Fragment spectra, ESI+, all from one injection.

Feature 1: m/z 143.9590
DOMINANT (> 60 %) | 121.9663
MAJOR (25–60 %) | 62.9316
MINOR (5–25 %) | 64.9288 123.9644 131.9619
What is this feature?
Reads as inorganic or metal-containing ion. Confidence 0.80. Eluted at 10.9 min.

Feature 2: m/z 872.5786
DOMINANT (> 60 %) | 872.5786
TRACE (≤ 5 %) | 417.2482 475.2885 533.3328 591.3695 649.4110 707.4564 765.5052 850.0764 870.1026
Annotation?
Tentative composition C50H83NO9P+. This scan alone may not settle the call. Eluted at 11.0 min.

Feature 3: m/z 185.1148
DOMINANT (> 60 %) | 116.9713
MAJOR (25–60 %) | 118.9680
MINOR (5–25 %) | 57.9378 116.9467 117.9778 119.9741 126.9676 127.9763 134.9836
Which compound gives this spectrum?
Reads as inorganic or metal-containing ion. Confidence 0.80. Eluted at 11.1 min.

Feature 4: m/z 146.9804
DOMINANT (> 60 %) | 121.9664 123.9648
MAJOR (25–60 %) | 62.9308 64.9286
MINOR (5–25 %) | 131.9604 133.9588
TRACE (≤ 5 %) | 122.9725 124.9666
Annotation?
Reads as inorganic or metal-containing ion. Confidence 0.80. Eluted at 11.2 min.

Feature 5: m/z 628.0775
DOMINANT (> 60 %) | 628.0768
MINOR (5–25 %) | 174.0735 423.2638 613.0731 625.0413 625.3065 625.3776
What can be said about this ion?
Reads as inorganic or metal-containing ion. This scan alone may not settle the call. Confidence 0.77. Eluted at 11.3 min.

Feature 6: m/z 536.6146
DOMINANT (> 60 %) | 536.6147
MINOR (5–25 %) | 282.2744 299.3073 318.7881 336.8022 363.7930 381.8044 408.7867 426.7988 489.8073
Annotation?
Reads as inorganic or metal-containing ion. Confidence 0.80. Eluted at 11.5 min.

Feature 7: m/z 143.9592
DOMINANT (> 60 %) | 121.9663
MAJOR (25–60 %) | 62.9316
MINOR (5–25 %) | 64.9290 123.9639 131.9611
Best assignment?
Reads as inorganic or metal-containing ion. Confidence 0.80. Eluted at 11.6 min.

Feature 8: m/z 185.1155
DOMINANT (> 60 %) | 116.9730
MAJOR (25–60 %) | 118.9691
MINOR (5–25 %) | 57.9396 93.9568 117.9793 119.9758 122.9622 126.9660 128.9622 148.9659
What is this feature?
Reads as inorganic or metal-containing ion. Confidence 0.80. Eluted at 11.6 min.

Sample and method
Source given for the study: food metagenome
Instrument: maXis
Sample metadata: material: Infant_formula_NFS; method: C18 reverse phase UHPLC, ESI positive, Bruker maXis impact HD; food category: food_source_complex; setting: solid material, frozen; extract: ethanol-water (19:1)
Study: GFOP - Food - Beverage - Data set 1
